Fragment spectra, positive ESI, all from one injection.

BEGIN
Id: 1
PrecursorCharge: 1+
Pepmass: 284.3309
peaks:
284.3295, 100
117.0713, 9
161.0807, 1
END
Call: Ion formula C19H42N+; adduct and structure open. A better scan would help confirm this. Elutes at 737 s.

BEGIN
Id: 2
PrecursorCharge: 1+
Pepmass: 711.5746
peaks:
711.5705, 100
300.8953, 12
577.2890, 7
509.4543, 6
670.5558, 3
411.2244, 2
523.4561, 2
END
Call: Tentative composition C40H80NaO8+. Another ion of the same compound would help confirm this. Elutes at 739 s.

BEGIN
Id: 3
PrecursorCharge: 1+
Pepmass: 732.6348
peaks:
309.2785, 100 C20H37O2+
71.0853, 56 C5H11+
310.2831, 42
89.0594, 32
69.0693, 23 C5H9+
97.1008, 17 C7H13+
251.1982, 16
281.2458, 16 C18H33O2+
114.1344, 16
109.0985, 16
227.1968, 15
64.9766, 15
55.0547, 15 C4H7+
282.2486, 14
73.0658, 12
133.0889, 11
175.1454, 10
391.0365, 9
362.2732, 9
123.1176, 9 C9H15+
253.2146, 7
495.3341, 6
END
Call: Tentative composition C42H86NO8+. Elutes at 749 s.

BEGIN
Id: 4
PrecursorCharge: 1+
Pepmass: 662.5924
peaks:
283.2625, 100 C18H35O2+
255.2314, 36 C16H31O2+
662.5897, 35 C38H80NO7+ precursor
284.2680, 18
256.2329, 13
285.2734, 11
57.0708, 8 C4H9+
73.0640, 8 C4H9O+
269.2506, 5
72.0906, 5
83.0846, 5 C6H11+
89.0588, 5
162.1176, 4
495.2617, 3
646.5628, 3
270.2466, 3
99.1160, 3
283.1769, 2
607.3877, 2
415.3374, 2
588.5707, 2
372.3204, 2
END
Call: Tentatively CCCCCCCCCCCCCCCC(=O)OCCOCCOCCOCCOCCOCCCCCCCCCCCC or a related isomer (C38H76O7, [M+NH4]+). Elutes at 756 s.

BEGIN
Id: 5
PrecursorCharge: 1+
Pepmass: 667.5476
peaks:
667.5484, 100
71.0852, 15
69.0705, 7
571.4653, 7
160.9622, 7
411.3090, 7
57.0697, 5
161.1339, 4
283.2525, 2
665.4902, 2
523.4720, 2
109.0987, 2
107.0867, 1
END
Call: Fragments with one fitting formula: 71.0852 C5H11+, 69.0705 C5H9+, 57.0697 C4H9+. Elutes at 757 s.

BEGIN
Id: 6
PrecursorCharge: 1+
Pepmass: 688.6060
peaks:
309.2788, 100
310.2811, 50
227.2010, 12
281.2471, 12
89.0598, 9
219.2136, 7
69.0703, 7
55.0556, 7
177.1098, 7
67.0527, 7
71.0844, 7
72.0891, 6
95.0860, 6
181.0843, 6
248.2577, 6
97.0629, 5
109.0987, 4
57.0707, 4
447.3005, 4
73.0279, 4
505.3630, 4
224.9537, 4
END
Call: Fragments with one fitting formula: 95.0860 C7H11+, 89.0598 C4H9O2+, 69.0703 C5H9+. Elutes at 760 s.

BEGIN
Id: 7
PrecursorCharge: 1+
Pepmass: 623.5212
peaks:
623.5211, 100 C36H72NaO6+ precursor
245.1741, 3 C13H25O4+
163.1121, 3 C11H15O+
329.3026, 3
465.3922, 2 C27H54NaO4+
561.4969, 2
357.2619, 1
581.3088, 1
484.1379, 1
END
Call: Ion C36H72NaO6+, likely [M+Na]+ of C36H72O6; structure open. Another ion of the same compound would help confirm this. Elutes at 765 s.

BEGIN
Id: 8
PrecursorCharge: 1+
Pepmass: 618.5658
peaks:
283.2625, 100 C18H35O2+
284.2665, 31
255.2324, 18 C16H31O2+
285.2736, 5
256.2370, 5
89.0587, 4
257.2495, 4
133.0842, 3
57.0697, 3
416.3399, 3
601.5380, 3
284.7755, 2
72.0883, 2
227.1960, 2
362.3351, 2
286.2723, 1
269.2204, 1
602.5370, 1
350.2086, 1
126.1340, 1
100.1194, 1
199.1658, 1
END
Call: Ion C36H76NO6+, likely [M+NH4]+ of C36H72O6; structure open. A better scan would help confirm this. Elutes at 769 s.

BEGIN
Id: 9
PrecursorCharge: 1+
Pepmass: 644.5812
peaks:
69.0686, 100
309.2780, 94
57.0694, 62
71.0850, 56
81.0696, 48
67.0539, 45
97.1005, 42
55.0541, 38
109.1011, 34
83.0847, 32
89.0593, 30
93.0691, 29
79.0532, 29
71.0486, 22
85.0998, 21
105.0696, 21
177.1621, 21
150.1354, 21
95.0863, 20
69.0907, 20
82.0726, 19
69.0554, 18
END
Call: Fragments with one fitting formula: 109.1011 C8H13+, 105.0696 C8H9+, 97.1005 C7H13+, 95.0863 C7H11+, 93.0691 C7H9+, 89.0593 C4H9O2+, 83.0847 C6H11+, 81.0696 C6H9+, 71.0850 C5H11+, 67.0539 C5H7+, 57.0694 C4H9+, 55.0541 C4H7+. Elutes at 772 s.

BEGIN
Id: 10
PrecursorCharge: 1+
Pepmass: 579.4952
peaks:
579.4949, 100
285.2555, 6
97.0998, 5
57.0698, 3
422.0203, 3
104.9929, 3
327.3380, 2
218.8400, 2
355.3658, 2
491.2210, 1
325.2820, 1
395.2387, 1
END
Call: Tentative composition C34H68NaO5+. Another ion of the same compound would help confirm this. Elutes at 781 s.

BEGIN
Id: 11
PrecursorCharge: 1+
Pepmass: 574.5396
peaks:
283.2626, 100 C18H35O2+
284.2667, 34
255.2323, 24 C16H31O2+
256.2360, 10
269.2462, 7 C17H33O2+
286.2733, 5
270.2508, 5
558.5074, 4 C33H68NO5+ (loss of CH4)
85.0998, 4
81.0683, 4
285.2699, 4
574.5373, 3 C34H72NO5+ precursor
57.0694, 2
311.2937, 2
89.0574, 2
371.3175, 2
59.0482, 2
361.2950, 2
285.2898, 2
71.0865, 2
149.1300, 2
320.2845, 1
END
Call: Ion C34H72NO5+, likely [M+NH4]+ of C34H68O5; structure open. Elutes at 787 s.
Chance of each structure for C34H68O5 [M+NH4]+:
- 2-[2-(2-tetradecoxyethoxy)ethoxy]ethyl tetradecanoate, CCCCCCCCCCCCCCOCCOCCOCCOC(=O)CCCCCCCCCCCCC: 0.22
- 2-[2-(2-dodecoxyethoxy)ethoxy]ethyl hexadecanoate, CCCCCCCCCCCCCCCC(=O)OCCOCCOCCOCCCCCCCCCCCC: 0.13
- CCCCCCCCCCCCCCCCCCCCCCCCCCCC(=O)OCCOCCOCCO (in silico): 0.09
- none of these: 0.56

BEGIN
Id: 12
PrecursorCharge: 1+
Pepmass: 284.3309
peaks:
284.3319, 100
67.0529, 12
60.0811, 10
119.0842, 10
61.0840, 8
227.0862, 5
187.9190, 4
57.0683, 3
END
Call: Tentative composition C19H42N+. Elutes at 789 s.

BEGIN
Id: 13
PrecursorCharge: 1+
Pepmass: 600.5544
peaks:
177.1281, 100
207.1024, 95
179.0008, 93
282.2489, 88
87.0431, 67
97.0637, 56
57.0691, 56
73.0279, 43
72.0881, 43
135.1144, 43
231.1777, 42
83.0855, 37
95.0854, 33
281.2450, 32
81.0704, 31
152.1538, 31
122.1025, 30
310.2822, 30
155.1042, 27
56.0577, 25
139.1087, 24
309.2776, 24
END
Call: Fragments with one fitting formula: 95.0854 C7H11+, 87.0431 C4H7O2+, 83.0855 C6H11+, 81.0704 C6H9+, 73.0279 C3H5O2+, 57.0691 C4H9+. Elutes at 801 s.

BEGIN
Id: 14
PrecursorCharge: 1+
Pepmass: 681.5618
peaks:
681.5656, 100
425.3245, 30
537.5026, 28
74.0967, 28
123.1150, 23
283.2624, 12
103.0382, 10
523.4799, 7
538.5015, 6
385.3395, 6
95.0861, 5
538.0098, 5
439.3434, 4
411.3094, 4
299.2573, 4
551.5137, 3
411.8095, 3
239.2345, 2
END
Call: Fragments with one fitting formula: 103.0382 C4H7O3+, 95.0861 C7H11+, 74.0967 C4H12N+. Elutes at 810 s.

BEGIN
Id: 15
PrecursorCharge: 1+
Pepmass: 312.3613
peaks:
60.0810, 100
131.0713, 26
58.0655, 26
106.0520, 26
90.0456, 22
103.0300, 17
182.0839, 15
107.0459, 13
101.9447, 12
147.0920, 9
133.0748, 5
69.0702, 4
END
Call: Fragments with one fitting formula: 60.0810 C3H10N+, 58.0655 C3H8N+. Ranked ion formulas (unconfirmed): C21H46N+ (score 0.38, explains 42%). Elutes at 840 s.

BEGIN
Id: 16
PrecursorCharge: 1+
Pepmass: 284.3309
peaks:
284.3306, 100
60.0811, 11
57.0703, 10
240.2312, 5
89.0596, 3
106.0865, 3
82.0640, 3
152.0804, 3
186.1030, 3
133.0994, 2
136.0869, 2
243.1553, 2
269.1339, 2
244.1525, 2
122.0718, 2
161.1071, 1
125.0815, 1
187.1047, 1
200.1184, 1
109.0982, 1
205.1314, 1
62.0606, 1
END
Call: Ion formula C19H42N+; adduct and structure open. Elutes at 851 s.

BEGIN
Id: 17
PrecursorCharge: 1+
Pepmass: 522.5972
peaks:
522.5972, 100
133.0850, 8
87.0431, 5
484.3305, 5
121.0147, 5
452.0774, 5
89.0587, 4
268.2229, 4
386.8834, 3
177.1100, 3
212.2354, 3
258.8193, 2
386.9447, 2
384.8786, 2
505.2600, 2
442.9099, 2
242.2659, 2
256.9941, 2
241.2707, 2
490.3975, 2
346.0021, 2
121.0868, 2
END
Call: Tentative composition C36H76N+. Elutes at 870 s.

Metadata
Acquired on: 6545 Q-TOF LC/MS
Run type: blank
Method: Agilent 6545 Q-TOF LC/MS
Data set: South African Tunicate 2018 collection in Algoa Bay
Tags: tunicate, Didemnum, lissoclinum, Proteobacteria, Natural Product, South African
